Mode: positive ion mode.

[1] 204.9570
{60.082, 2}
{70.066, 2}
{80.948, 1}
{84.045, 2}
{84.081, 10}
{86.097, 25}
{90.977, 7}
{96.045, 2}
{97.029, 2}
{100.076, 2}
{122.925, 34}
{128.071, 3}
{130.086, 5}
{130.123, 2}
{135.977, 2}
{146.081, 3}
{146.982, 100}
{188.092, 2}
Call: Likely inorganic or metal-containing ion. A better scan would help confirm this. (p = 0.78). RT 14 s.

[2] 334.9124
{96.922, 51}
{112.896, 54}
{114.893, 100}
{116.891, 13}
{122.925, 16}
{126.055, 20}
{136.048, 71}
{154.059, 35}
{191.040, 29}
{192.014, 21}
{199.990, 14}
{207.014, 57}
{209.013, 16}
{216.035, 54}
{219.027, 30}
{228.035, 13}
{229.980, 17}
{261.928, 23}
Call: Likely inorganic or metal-containing ion. A better scan would help confirm this. (p = 0.66). RT 14 s.

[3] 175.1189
{60.056, 67}
{70.066, 100} [C4H8N+]
{71.069, 5}
{72.081, 11} [C4H10N+]
{87.045, 5} [C4H7O2+ (C2H8N4 lost)]
{88.040, 5} [C3H6NO2+ (C3H9N3 lost)]
{98.060, 4}
{112.076, 5}
{112.087, 8} [C5H10N3+ (CH5NO2 lost)]
{113.071, 14} [C5H9N2O+ (CH6N2O lost)]
{115.087, 7} [C5H11N2O+ (CH4N2O lost)]
{116.071, 64} [C5H10NO2+ (CH5N3 lost)]
{130.098, 23} [C5H12N3O+ (CH3NO lost)]
{134.045, 4}
{157.108, 4} [C6H13N4O+ (H2O lost)]
{158.092, 22} [C6H12N3O2+ (NH3 lost)]
{159.076, 22}
{175.119, 73} [precursor]
Call: [M+H]+ of C6H14N4O2; best candidate, uncertain: Arginine, NC(N)=NCCCC(N)C(=O)O. (p = 0.68). RT 14 s.
Possible structures for C6H14N4O2 [M+H]+ (probability): 0.68 Arginine, NC(N)=NCCCC(N)C(=O)O; 0.32 something else

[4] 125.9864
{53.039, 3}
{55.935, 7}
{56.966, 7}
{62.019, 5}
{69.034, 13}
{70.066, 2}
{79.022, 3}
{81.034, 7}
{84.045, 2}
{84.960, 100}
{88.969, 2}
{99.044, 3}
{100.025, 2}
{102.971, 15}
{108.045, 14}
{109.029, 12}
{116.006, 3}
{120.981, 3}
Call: Probably not a sample metabolite as such: calcium adduct ion, CaC3H4NO2+. (p = 0.65). RT 18 s.

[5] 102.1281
{56.050, 2}
{56.966, 1}
{58.066, 5} [C3H8N+ (C3H8 lost)]
{60.082, 1} [C3H10N+ (C3H6 lost)]
{61.011, 2}
{72.081, 2} [C4H10N+ (C2H6 lost)]
{74.097, 15} [C4H12N+ (C2H4 lost)]
{75.100, 1}
{79.018, 1}
{84.045, 3}
{84.081, 4}
{85.029, 1}
{85.089, 6}
{86.061, 1}
{87.045, 2}
{102.128, 100} [precursor]
Call: [M+H]+ of C6H15N, probably Triethylamine, CCN(CC)CC. Class: Organonitrogen compounds. (p = 0.73). RT 18 s.
Possible structures for C6H15N [M+H]+ (probability): 0.73 Triethylamine, CCN(CC)CC; 0.27 something else

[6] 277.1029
{72.082, 9} [C4H10N+]
{79.022, 12}
{84.045, 89} [C4H6NO+]
{98.984, 25}
{102.055, 40} [C4H8NO2+]
{125.071, 8} [C6H9N2O+]
{127.039, 13} [C6H7O3+]
{130.050, 95} [C5H8NO3+]
{137.046, 9}
{142.026, 65} [C6H6O4+•]
{148.060, 100} [C5H10NO4+]
{163.061, 37} [C6H11O5+]
{168.066, 10} [C8H10NO3+]
{192.981, 10}
{214.071, 9} [C9H12NO5+ (CH5NO2 lost)]
{252.049, 8}
{260.077, 9} [C10H14NO7+ (NH3 lost)]
{277.103, 11} [precursor]
Call: [M+H]+ of C10H16N2O7; best candidate, uncertain: .gamma.-Glutamyl-L-glutamic Acid, NC(CCC(=O)NC(CCC(=O)O)C(=O)O)C(=O)O. (p = 0.58). RT 19 s.
Possible structures for C10H16N2O7 [M+H]+ (probability): 0.58 .gamma.-Glutamyl-L-glutamic Acid, NC(CCC(=O)NC(CCC(=O)O)C(=O)O)C(=O)O; 0.11 Glu-glu, NC(CCC(=O)O)C(=O)NC(CCC(=O)O)C(=O)O; 0.03 2-[(4-amino-1-carboxy-4-oxobutyl)amino]pentanedioic acid, NC(=O)CCC(NC(CCC(=O)O)C(=O)O)C(=O)O; 0.28 something else

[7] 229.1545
{58.066, 2} [C3H8N+]
{60.082, 3} [C3H10N+ protonated trimethylamine]
{70.066, 9} [C4H8N+ pyrrolinium (proline/pyrrolidine immonium)]
{72.081, 1} [C4H10N+]
{86.061, 8} [C4H8NO+]
{97.029, 3} [C5H5O2+]
{98.060, 10} [C5H8NO+]
{109.029, 1} [C6H5O2+]
{113.964, 4}
{116.964, 1}
{124.076, 2} [C7H10NO+]
{142.086, 17} [C7H12NO2+ (C4H9NO lost)]
{143.089, 1}
{170.081, 1} [C8H12NO3+ (C3H9N lost)]
{182.081, 4}
{194.081, 9}
{212.092, 4}
{229.155, 100} [precursor]
Call: [M]+ of C11H21N2O3, probably Tmap, CC(C(=O)N1CCCC1C(=O)[O-])[N+](C)(C)C. (p = 0.78). RT 20 s.
Possible structures for C11H20N2O3 [M]+ (probability): 0.78 Tmap, CC(C(=O)N1CCCC1C(=O)[O-])[N+](C)(C)C; 0.22 something else

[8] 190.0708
{74.061, 4} [C3H8NO+]
{76.040, 2}
{84.045, 34} [C4H6NO+]
{86.097, 13}
{87.100, 2}
{88.022, 6}
{102.055, 19} [C4H8NO2+ (C3H4O3 lost)]
{105.935, 2}
{128.020, 1}
{128.951, 14}
{130.050, 100} [C5H8NO3+ from *CC(NC(C)=O)C(=O)O]
{131.053, 7}
{144.066, 2}
{144.102, 11}
{146.961, 3}
{148.060, 17} [C5H10NO4+ (C2H2O lost)]
{149.961, 2}
{172.061, 2}
Call: [M+H]+ of C7H11NO5, probably N-acetyl-dl-glutamic acid, CC(=O)NC(CCC(=O)O)C(=O)O. (p = 0.88). RT 22 s.
Possible structures for C7H11NO5 [M+H]+ (probability): 0.88 N-acetyl-dl-glutamic acid, CC(=O)NC(CCC(=O)O)C(=O)O; 0.12 something else

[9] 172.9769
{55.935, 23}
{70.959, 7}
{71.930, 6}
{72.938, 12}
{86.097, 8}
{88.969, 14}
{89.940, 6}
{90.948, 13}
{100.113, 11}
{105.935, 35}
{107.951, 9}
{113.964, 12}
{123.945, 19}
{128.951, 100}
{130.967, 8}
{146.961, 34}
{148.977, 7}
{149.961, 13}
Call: Likely inorganic or metal-containing ion. (p = 0.80). RT 23 s.

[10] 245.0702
{60.045, 5} [C2H6NO+]
{70.029, 12} [C3H4NO+]
{86.097, 4}
{88.040, 11} [C3H6NO2+]
{116.028, 34} [C3H6N3S+]
{125.004, 4}
{126.012, 86} [C4H4N3S+]
{127.016, 6}
{144.023, 100} [C4H6N3OS+]
{145.026, 3}
{146.019, 4}
{198.033, 21} [C7H8N3O2S+ (CH5NO lost)]
{200.128, 7}
{213.044, 6} [C7H9N4O2S+ (CH4O lost)]
{227.060, 31} [C8H11N4O2S+ (H2O lost)]
{228.063, 4}
{228.123, 4}
{245.070, 36} [precursor]
Call: Tentative composition C8H13N4O3S+. (p = 0.53). RT 23 s.

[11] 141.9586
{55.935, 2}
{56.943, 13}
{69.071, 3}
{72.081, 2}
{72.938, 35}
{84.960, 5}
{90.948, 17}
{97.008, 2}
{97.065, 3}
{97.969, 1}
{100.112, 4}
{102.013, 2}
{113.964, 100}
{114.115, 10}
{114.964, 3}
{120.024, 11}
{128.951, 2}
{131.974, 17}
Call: Likely inorganic or metal-containing ion. (p = 0.80). RT 23 s.

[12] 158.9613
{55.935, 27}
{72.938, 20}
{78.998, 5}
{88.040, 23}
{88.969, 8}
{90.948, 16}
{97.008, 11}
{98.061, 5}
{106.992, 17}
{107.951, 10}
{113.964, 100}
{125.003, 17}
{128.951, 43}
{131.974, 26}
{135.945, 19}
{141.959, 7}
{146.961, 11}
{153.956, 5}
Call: Likely inorganic or metal-containing ion. (p = 0.80). RT 24 s.

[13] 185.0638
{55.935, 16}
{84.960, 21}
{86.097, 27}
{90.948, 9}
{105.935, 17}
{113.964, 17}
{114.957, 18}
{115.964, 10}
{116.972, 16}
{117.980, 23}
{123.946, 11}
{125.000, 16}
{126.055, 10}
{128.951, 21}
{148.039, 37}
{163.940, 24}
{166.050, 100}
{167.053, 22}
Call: Unknown. RT 25 s.

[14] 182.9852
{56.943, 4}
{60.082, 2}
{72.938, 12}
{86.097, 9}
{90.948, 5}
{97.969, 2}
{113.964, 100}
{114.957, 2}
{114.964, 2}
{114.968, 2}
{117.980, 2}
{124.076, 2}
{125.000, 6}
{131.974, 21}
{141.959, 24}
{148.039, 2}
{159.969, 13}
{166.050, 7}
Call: Likely inorganic or metal-containing ion. (p = 0.80). RT 26 s.

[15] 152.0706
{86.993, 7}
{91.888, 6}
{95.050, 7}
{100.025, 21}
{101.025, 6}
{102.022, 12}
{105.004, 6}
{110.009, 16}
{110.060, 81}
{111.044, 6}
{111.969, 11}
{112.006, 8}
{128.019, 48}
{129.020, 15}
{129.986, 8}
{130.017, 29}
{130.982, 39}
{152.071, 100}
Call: [M+H]+ of C8H9NO2; best candidate, uncertain: Acetaminophen, CC(=O)Nc1ccc(O)cc1. RT 27 s.

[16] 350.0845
{64.040, 3}
{70.066, 8} [C4H8N+]
{84.045, 5} [C4H6NO+]
{88.040, 4}
{102.055, 5} [C4H8NO2+]
{124.123, 4}
{130.101, 3}
{148.060, 13} [C5H10NO4+]
{174.052, 100} [C8H9NNaO2+]
{175.056, 9}
{177.852, 4}
{190.050, 5} [C10H8NO3+]
{308.309, 4}
{350.085, 42} [precursor]
Call: Tentatively Acetaminophen glucuronide, CC(=O)Nc1ccc(OC2OC(C(=O)O)C(O)C(O)C2O)cc1 or a related isomer (C14H17NO8, [M+Na]+). (p = 0.57). RT 27 s.
Possible structures for C14H17NO8 [M+Na]+ (probability): 0.42 Acetaminophen glucuronide, CC(=O)Nc1ccc(OC2OC(C(=O)O)C(O)C(O)C2O)cc1; 0.58 something else

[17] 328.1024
{85.029, 4} [C4H5O2+]
{91.888, 5}
{110.060, 6} [C6H8NO+]
{116.071, 6} [C5H10NO2+]
{120.081, 8} [C8H10N+]
{132.081, 7} [C9H10N+]
{151.061, 34} [C5H11O5+]
{152.071, 100} [C8H10NO2+]
{153.074, 11}
{209.246, 4}
{217.988, 5}
{227.740, 4}
{244.098, 5}
{264.123, 8}
{264.872, 7}
{292.118, 15}
{310.041, 4}
{310.128, 21}
Call: Tentatively Acetaminophen glucuronide, CC(=O)Nc1ccc(OC2OC(C(=O)O)C(O)C(O)C2O)cc1 or a related isomer (C14H17NO8, [M+H]+). A better scan would help confirm this. (p = 0.55). RT 28 s.
Possible structures for C14H17NO8 [M+H]+ (probability): 0.55 Acetaminophen glucuronide, CC(=O)Nc1ccc(OC2OC(C(=O)O)C(O)C(O)C2O)cc1; 0.03 CC(=O)Nc1ccc(OC(=O)C2OC(O)C(O)C(O)C2O)cc1; 0.42 something else

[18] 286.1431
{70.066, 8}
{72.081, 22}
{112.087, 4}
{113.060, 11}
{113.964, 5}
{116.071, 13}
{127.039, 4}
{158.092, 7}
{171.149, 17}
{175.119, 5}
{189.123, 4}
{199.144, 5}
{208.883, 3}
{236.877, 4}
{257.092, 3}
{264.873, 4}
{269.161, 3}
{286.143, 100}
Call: Tentative composition C17H20NO3+. RT 28 s.

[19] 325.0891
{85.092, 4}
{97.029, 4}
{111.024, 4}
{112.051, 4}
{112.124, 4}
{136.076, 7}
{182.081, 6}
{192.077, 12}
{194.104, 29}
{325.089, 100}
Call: Tentative composition C13H18NaO8+. A better scan would help confirm this. RT 29 s.

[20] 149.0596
{79.055, 38} [C6H7+ (C3H2O2 lost)]
{84.045, 63}
{89.940, 9}
{93.070, 11} [C7H9+ (C2O2 lost)]
{100.025, 21}
{102.055, 15}
{103.055, 100} [C8H7+ (CH2O2 lost)]
{104.058, 9}
{105.034, 7} [C7H5O+ (C2H4O lost)]
{107.049, 49} [C7H7O+ (C2H2O lost)]
{107.951, 12}
{110.009, 13}
{122.019, 9}
{128.019, 40}
{130.050, 15}
{130.967, 22}
{131.049, 11} [C9H7O+ (H2O lost)]
{149.060, 13} [precursor]
Call: Ion C9H9O2+, likely [M+H]+ of C9H8O2; structure open. (p = 0.80). RT 31 s.
Possible structures (probability): 0.16 O=C(O)CC(O)c1ccccc1 as [M+H-H2O]+; 0.03 3-Isochromanone, O=C1Cc2ccccc2CO1 as [M+H]+; 0.81 something else

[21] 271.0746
{70.066, 3}
{84.045, 2}
{84.960, 1}
{97.029, 2}
{129.102, 2}
{140.016, 100} [C6H6NOS+]
{141.020, 6}
{142.012, 4}
{166.032, 10} [C8H8NOS+]
{182.027, 61} [C8H8NO2S+ from *Sc1cc(NC(C)=O)ccc1O]
{183.031, 7}
{184.023, 2}
{192.911, 1}
{208.043, 31} [C10H10NO2S+ (CH5NO2 lost)]
{209.046, 4}
{225.069, 5} [C10H13N2O2S+ (CH2O2 lost)]
{254.048, 6}
{271.074, 8} [precursor]
Call: [M+H]+ of C11H14N2O4S, probably 3-(Cystein-S-yl)paracetamol, CC(=O)Nc1ccc(O)c(SCC(N)C(=O)O)c1. (p = 0.76). RT 31 s.
Possible structures for C11H14N2O4S [M+H]+ (probability): 0.76 3-(Cystein-S-yl)paracetamol, CC(=O)Nc1ccc(O)c(SCC(N)C(=O)O)c1; 0.24 something else

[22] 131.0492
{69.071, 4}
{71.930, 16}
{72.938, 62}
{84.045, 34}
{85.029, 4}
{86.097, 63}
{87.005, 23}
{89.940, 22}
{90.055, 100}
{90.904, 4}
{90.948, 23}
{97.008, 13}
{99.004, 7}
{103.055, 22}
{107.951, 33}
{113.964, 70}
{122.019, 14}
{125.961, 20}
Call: Neutral losses: CO to 103.055. Fragments with one fitting formula: 103.055 C8H7+. RT 32 s.

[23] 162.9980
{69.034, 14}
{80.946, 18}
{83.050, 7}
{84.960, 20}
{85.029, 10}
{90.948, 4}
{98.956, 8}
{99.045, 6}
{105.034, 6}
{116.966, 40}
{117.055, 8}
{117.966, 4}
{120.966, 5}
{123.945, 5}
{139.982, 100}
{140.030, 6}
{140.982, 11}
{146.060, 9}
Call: Likely inorganic or metal-containing ion. (p = 0.80). RT 33 s.

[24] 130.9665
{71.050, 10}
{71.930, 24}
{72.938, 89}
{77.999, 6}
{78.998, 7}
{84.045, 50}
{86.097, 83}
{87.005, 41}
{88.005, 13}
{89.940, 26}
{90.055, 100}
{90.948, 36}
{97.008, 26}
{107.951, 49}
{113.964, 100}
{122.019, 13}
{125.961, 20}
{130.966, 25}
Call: Probably not a sample metabolite as such: iron adduct ion, FeC2H5NO2+. (p = 0.97). RT 33 s.

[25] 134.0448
{55.935, 1}
{57.034, 2}
{59.050, 100} [C3H7O+ (CHNO3 lost)]
{69.034, 1}
{74.024, 27} [C2H4NO2+ (C2H4O2 lost)]
{78.998, 1}
{88.022, 5}
{88.040, 18} [C3H6NO2+ (CH2O2 lost)]
{89.043, 1}
{91.055, 2}
{97.008, 2}
{106.992, 2}
{107.086, 2}
{116.035, 2}
{125.003, 2}
{134.045, 2} [precursor]
Call: [M+H]+ of C4H7NO4, probably Aspartic acid, NC(CC(=O)O)C(=O)O. Class: Carboxylic acids and derivatives. (p = 0.90). RT 33 s.
Possible structures for C4H7NO4 [M+H]+ (probability): 0.90 Aspartic acid, NC(CC(=O)O)C(=O)O; 0.10 something else

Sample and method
Species: Homo sapiens
Mass spectrometer: Q Exactive
Study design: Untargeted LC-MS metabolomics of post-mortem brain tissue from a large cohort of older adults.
This injection: material: brain tissue
Project: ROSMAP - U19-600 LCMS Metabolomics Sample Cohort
